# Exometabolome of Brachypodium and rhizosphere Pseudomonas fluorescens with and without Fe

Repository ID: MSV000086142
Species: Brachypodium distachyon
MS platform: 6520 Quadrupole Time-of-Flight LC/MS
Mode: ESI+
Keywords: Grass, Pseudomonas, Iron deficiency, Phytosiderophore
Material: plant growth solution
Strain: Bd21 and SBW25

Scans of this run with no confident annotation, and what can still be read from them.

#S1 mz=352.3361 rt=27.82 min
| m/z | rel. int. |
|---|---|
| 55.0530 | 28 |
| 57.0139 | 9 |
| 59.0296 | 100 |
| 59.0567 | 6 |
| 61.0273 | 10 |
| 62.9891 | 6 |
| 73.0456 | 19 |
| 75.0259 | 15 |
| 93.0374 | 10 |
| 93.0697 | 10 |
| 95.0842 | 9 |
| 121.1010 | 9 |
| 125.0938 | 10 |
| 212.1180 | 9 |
Fragments with one fitting formula: 93.0697 C7H9+, 61.0273 C2H5O2+, 55.0530 C4H7+. Formula: undetermined. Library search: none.

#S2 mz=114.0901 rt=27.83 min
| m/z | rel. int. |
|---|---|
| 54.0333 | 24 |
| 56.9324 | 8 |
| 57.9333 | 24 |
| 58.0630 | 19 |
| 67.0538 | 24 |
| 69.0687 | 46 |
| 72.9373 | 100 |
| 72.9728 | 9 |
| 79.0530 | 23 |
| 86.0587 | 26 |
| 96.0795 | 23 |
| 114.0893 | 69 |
Losses from the precursor: H2O to 96.0795, C2H4 to 86.0587, H2O + NH3 to 79.0530, CH3NO to 69.0687. Peaks explained: 86.0587 C4H8NO+, 69.0687 C5H9+, 67.0538 C5H7+, 54.0333 C3H4N+. The ion is C6H12NO+.
Possible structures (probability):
  Aminocaproic acid, NCCCCCC(=O)O as [M+H-H2O]+ (0.14)
  Caprolactam, OC1=NCCCCC1 as [M+H]+ (0.04)
  Cyclohexanone oxime, ON=C1CCCCC1 as [M+H]+ (0.03)
  none of these (0.79)

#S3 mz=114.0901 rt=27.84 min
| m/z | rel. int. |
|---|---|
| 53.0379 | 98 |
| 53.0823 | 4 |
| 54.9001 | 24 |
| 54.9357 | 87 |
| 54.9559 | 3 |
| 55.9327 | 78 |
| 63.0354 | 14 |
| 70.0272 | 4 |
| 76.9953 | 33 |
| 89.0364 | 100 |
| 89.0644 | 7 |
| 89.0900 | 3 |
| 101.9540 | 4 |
Fragment formulas: 70.0272 C3H4NO+, 53.0379 C4H5+. Ion formula probably C6H12NO+. Some main peaks are unassigned, so the spectrum may be mixed.
